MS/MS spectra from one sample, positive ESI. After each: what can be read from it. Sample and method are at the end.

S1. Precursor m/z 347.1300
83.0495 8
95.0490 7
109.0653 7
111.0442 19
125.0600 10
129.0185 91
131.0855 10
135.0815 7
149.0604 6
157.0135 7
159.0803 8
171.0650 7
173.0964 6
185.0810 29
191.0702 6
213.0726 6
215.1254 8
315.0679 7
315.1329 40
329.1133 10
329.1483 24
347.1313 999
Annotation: Low-mass fragments fit 131.0855 C10H11+, 129.0185 C5H5O4+, 125.0600 C7H9O2+, 111.0442 C6H7O2+, 109.0653 C7H9O+, 95.0490 C6H7O+, 83.0495 C5H7O+. RT = 3.5 min

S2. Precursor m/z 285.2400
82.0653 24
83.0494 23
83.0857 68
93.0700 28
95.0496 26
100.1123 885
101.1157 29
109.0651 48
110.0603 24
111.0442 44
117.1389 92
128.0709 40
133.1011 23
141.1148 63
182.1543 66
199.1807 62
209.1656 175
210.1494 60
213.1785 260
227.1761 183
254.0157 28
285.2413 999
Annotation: Low-mass fragments fit 83.0857 C6H11+. RT = 3.4 min

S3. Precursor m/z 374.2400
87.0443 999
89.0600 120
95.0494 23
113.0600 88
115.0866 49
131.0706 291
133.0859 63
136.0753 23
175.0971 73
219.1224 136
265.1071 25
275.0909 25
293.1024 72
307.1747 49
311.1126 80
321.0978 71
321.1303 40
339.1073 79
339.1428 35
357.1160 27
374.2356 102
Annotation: Low-mass fragments fit 133.0859 C6H13O3+, 131.0706 C6H11O3+, 113.0600 C6H9O2+, 89.0600 C4H9O2+, 87.0443 C4H7O2+. RT = 3.5 min

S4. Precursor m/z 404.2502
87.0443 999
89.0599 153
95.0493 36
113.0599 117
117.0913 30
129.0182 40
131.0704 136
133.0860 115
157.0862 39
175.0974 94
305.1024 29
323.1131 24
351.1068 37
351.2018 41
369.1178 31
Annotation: Best ion formula, uncertain: C16H38NO10+. Another ion of the same compound would help confirm this. RT = 3.3 min.
Assigned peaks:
87.0443 = C4H7O2+
89.0599 = C4H9O2+
113.0599 = C6H9O2+
131.0704 = C6H11O3+
133.0860 = C6H13O3+
175.0974 = C8H15O4+
351.2018 = C16H31O8+ (loss of 2 H2O + NH3)

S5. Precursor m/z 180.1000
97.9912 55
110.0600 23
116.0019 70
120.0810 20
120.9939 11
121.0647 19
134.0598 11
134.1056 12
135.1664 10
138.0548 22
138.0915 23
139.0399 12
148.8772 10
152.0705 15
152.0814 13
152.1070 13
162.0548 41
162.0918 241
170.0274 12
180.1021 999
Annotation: Low-mass fragments fit 152.1070 C9H14NO+, 152.0705 C8H10NO2+, 138.0915 C8H12NO+, 138.0548 C7H8NO2+, 121.0647 C8H9O+, 110.0600 C6H8NO+. RT = 3.4 min

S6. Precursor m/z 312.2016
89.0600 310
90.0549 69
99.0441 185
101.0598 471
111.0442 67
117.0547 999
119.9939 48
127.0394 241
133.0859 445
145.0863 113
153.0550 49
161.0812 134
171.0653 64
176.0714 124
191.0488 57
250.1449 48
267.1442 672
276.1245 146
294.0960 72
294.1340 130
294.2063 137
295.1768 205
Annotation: Ion C13H30NO7+, likely [M+NH4]+ of C13H26O7; structure open. RT = 3.3 min.
Assigned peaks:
89.0600 = C4H9O2+
99.0441 = C5H7O2+
101.0598 = C5H9O2+
111.0442 = C6H7O2+
117.0547 = C5H9O3+ (loss of C8H21NO4)
127.0394 = C6H7O3+ (loss of C7H23NO4)
133.0859 = C6H13O3+ (loss of C7H17NO4)
145.0863 = C7H13O3+ (loss of C6H17NO4)
153.0550 = C8H9O3+ (loss of C5H21NO4)
161.0812 = C7H13O4+ (loss of C6H17NO3)
171.0653 = C8H11O4+ (loss of C5H19NO3)
267.1442 = C11H23O7+ (loss of C2H7N)

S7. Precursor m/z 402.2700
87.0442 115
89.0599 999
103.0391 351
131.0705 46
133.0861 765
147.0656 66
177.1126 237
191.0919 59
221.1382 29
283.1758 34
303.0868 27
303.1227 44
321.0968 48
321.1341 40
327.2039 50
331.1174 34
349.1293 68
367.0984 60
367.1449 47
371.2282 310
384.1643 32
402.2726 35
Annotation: [M+NH4]+ of C17H36O9; best candidate, uncertain: COCCOCCOCCOCCOCCOCCOCCOCCO. RT = 3.6 min.
Possible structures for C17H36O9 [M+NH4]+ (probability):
55% COCCOCCOCCOCCOCCOCCOCCOCCO
45% something else
Assigned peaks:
87.0442 = C4H7O2+
89.0599 = C4H9O2+
103.0391 = C4H7O3+
131.0705 = C6H11O3+
133.0861 = C6H13O3+
147.0656 = C6H11O4+
177.1126 = C8H17O4+
191.0919 = C8H15O5+
371.2282 = C16H35O9+ (loss of CH5N)
402.2726 = precursor

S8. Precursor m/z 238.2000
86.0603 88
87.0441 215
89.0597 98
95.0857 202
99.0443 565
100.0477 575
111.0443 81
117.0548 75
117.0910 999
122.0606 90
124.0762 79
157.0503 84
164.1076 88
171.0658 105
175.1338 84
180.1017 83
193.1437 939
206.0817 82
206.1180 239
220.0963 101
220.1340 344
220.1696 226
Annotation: No annotation. RT = 3.4 min

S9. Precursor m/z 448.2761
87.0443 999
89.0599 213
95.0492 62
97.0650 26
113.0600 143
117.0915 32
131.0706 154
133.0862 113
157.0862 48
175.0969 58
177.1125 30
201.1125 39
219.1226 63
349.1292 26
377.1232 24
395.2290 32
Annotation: Best ion formula, uncertain: C18H42NO11+. RT = 3.6 min.
Assigned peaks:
87.0443 = C4H7O2+
89.0599 = C4H9O2+
95.0492 = C6H7O+
113.0600 = C6H9O2+
131.0706 = C6H11O3+
133.0862 = C6H13O3+
157.0862 = C8H13O3+
175.0969 = C8H15O4+
219.1226 = C10H19O5+

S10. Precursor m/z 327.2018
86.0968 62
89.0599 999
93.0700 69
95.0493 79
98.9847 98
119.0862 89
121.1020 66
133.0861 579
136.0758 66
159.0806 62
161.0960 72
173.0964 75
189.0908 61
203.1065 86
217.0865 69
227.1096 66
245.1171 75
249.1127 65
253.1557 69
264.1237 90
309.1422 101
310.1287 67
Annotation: Likely heptaethylene glycol, OCCOCCOCCOCCOCCOCCOCCO (C14H30O8, [M+H]+). Likely class: Organooxygen compounds. RT = 3.3 min.
Possible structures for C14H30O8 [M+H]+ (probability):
75% heptaethylene glycol, OCCOCCOCCOCCOCCOCCOCCO
25% something else
Assigned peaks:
89.0599 = C4H9O2+ (*CCOCCO)
93.0700 = C7H9+
95.0493 = C6H7O+
119.0862 = C9H11+
121.1020 = C9H13+
133.0861 = C6H13O3+ (*CCOCCOCCO)
159.0806 = C11H11O+ (loss of C3H20O7)
161.0960 = C11H13O+ (loss of C3H18O7)
173.0964 = C12H13O+ (loss of C2H18O7)

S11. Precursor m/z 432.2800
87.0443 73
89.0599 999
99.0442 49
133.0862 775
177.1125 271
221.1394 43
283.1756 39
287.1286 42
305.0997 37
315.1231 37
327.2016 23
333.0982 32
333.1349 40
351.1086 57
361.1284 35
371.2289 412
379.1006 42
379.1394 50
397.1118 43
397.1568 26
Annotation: Likely Nonaethylene glycol, OCCOCCOCCOCCOCCOCCOCCOCCOCCO (C18H38O10, [M+NH4]+). Likely class: Organooxygen compounds. RT = 3.6 min.
Possible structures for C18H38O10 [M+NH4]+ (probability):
83% Nonaethylene glycol, OCCOCCOCCOCCOCCOCCOCCOCCOCCO
17% something else
Assigned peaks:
87.0443 = C4H7O2+
89.0599 = C4H9O2+ (*CCOCCO)
99.0442 = C5H7O2+
133.0862 = C6H13O3+ (*CCOCCOCCO)
177.1125 = C8H17O4+ (*CCOCCOCCOCCO)
221.1394 = C10H21O5+ (*CCOCCOCCOCCOCCO)
371.2289 = C16H35O9+ (*OCCOCCOCCOCCOCCOCCOCCOCCO)

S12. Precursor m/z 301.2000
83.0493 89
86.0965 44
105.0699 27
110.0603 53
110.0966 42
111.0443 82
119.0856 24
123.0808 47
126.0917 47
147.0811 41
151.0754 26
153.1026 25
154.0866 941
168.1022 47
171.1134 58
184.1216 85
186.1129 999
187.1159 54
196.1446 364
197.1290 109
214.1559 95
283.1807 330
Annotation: Low-mass fragments fit 111.0443 C6H7O2+, 110.0603 C6H8NO+, 83.0493 C5H7O+. RT = 3.4 min

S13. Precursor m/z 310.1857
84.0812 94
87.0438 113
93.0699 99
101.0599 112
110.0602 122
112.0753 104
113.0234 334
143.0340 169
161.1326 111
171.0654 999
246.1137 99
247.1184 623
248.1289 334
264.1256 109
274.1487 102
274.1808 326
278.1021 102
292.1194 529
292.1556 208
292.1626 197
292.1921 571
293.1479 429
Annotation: Low-mass fragments fit 110.0602 C6H8NO+, 101.0599 C5H9O2+, 93.0699 C7H9+, 87.0438 C4H7O2+, 84.0812 C5H10N+. RT = 3.5 min

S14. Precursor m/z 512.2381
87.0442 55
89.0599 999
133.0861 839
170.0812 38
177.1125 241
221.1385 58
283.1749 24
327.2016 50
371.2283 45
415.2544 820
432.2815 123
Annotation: Likely O=S(=O)(O)OCCOCCOCCOCCOCCOCCOCCOCCOCCO (C18H38O13S, [M+NH4]+). Likely class: Organic sulfuric acids and derivatives. RT = 3.5 min.
Possible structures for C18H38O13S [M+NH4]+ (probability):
72% O=S(=O)(O)OCCOCCOCCOCCOCCOCCOCCOCCOCCO
28% something else
Assigned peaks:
87.0442 = C4H7O2+
89.0599 = C4H9O2+ (*CCOCCO)
133.0861 = C6H13O3+ (*CCOCCOCCO)
177.1125 = C8H17O4+ (*CCOCCOCCOCCO)
221.1385 = C10H21O5+ (*CCOCCOCCOCCOCCO)
327.2016 = C14H31O8+ (*OCCOCCOCCOCCOCCOCCOCCO)
371.2283 = C16H35O9+ (*OCCOCCOCCOCCOCCOCCOCCOCCO)
415.2544 = C18H39O10+ (*OCCOCCOCCOCCOCCOCCOCCOCCOCCO)

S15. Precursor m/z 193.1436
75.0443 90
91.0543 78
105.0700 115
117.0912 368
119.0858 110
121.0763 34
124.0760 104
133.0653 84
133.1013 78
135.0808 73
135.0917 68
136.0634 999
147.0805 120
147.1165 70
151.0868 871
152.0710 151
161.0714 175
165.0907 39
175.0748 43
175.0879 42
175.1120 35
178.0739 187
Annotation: Composition C9H21O4+; not identified further. A better scan would help confirm this. Much of the strong signal is not assigned to this ion. RT = 3.5 min

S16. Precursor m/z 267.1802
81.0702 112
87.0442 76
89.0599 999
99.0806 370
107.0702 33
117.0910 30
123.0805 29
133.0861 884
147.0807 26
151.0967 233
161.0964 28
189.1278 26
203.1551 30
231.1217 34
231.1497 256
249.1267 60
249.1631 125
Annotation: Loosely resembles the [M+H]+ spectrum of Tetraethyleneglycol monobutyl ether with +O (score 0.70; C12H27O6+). Candidate ion formulas, none certain: C12H27O6+, score 0.62. If right, neutral C12H26O6, [M+H]+. Assuming C12H27O6+: assigned ions: 151.0967 C6H15O4+, 133.0861 C6H13O3+, 99.0806 C6H11O+, 89.0599 C4H9O2+, 87.0442 C4H7O2+, 81.0702 C6H9+. RT = 3.5 min

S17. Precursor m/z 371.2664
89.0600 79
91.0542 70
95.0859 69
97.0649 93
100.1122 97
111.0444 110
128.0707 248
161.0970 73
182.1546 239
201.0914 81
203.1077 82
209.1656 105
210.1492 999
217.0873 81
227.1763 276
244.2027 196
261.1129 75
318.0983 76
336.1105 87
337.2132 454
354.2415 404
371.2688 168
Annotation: Ion C18H35N4O4+, likely [M+H]+ of C18H34N4O4; structure open. RT = 3.4 min.
Possible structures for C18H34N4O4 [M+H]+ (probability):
44% N'-[6-[(6-amino-6-oxohexanoyl)amino]hexyl]hexanediamide, NC(=O)CCCCC(=O)NCCCCCCNC(=O)CCCCC(N)=O
56% something else
Assigned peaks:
91.0542 = C7H7+
95.0859 = C7H11+
97.0649 = C6H9O+
100.1122 = C6H14N+
111.0444 = C6H7O2+
128.0707 = C6H10NO2+
161.0970 = C11H13O+
182.1546 = C11H20NO+ (loss of C7H15N3O3)
201.0914 = C13H13O2+ (loss of C5H22N4O2)
203.1077 = C13H15O2+ (loss of C5H20N4O2)
209.1656 = C12H21N2O+ (loss of C6H14N2O3)
210.1492 = C12H20NO2+ (loss of C6H15N3O2)
227.1763 = C12H23N2O2+ (loss of C6H12N2O2)
244.2027 = C12H26N3O2+ (loss of C6H9NO2)
371.2688 = precursor

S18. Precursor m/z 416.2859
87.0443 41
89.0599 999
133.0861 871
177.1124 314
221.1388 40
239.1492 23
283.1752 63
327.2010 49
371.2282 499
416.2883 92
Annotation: Ion C18H42NO9+, likely [M+NH4]+ of C18H38O9; structure open. Likely class: Organooxygen compounds. RT = 3.6 min.
Possible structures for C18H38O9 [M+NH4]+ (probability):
41% 3,6,9,12,15,18,21,24-octaoxahexacosan-1-ol, CCOCCOCCOCCOCCOCCOCCOCCOCCO
59% something else
Assigned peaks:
87.0443 = C4H7O2+
89.0599 = C4H9O2+
133.0861 = C6H13O3+
177.1124 = C8H17O4+
221.1388 = C10H21O5+ (loss of C8H21NO4)
283.1752 = C12H27O7+ (loss of C6H15NO2)
327.2010 = C14H31O8+ (loss of C4H11NO)
371.2282 = C16H35O9+ (loss of C2H7N)
416.2883 = precursor

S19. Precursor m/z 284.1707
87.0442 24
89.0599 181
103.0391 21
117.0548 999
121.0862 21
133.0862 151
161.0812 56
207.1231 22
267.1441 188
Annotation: [M+NH4]+ of C11H22O7; best candidate, uncertain: COC(=O)COCCOCCOCCOCCO. Likely class: Carboxylic acids and derivatives. RT = 3.3 min.
Possible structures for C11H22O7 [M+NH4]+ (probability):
69% COC(=O)COCCOCCOCCOCCO
31% something else
Assigned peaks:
89.0599 = C4H9O2+ (loss of C7H17NO5)
117.0548 = C5H9O3+ (loss of C6H17NO4)
133.0862 = C6H13O3+ (loss of C5H13NO4)
267.1441 = C11H23O7+ (loss of NH3)

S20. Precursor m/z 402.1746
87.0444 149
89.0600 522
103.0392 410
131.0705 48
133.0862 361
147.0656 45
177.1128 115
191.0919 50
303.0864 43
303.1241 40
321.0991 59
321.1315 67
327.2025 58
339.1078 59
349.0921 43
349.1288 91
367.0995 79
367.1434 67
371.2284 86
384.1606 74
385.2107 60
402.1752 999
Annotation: Best ion formula, uncertain: C18H28NO9+. RT = 3.6 min.
Assigned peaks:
87.0444 = C4H7O2+
89.0600 = C4H9O2+
103.0392 = C4H7O3+
131.0705 = C6H11O3+
133.0862 = C6H13O3+
147.0656 = C6H11O4+
177.1128 = C8H17O4+
191.0919 = C8H15O5+
303.0864 = C16H15O6+ (loss of C2H13NO3)
339.1078 = C16H19O8+ (loss of C2H9NO)
349.1288 = C18H21O7+ (loss of 2 H2O + NH3)
402.1752 = precursor

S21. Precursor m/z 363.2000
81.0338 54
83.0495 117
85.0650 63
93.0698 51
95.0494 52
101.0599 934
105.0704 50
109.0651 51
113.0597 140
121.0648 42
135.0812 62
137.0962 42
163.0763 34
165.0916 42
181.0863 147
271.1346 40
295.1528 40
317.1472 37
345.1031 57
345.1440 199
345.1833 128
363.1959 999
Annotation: Low-mass fragments fit 113.0597 C6H9O2+, 109.0651 C7H9O+, 105.0704 C8H9+, 101.0599 C5H9O2+, 95.0494 C6H7O+, 93.0698 C7H9+, 85.0650 C5H9O+, 83.0495 C5H7O+, 81.0338 C5H5O+. RT = 3.5 min

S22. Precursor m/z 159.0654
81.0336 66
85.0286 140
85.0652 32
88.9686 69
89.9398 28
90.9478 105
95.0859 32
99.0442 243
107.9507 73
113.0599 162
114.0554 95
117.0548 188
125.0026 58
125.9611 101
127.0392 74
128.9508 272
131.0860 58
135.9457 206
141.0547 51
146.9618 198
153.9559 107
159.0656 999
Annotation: Ion C7H11O4+, likely [M+H]+ of C7H10O4; structure open. RT = 3.5 min

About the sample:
Source given for the study: environmental samples
Acquired on: Q Exactive
Run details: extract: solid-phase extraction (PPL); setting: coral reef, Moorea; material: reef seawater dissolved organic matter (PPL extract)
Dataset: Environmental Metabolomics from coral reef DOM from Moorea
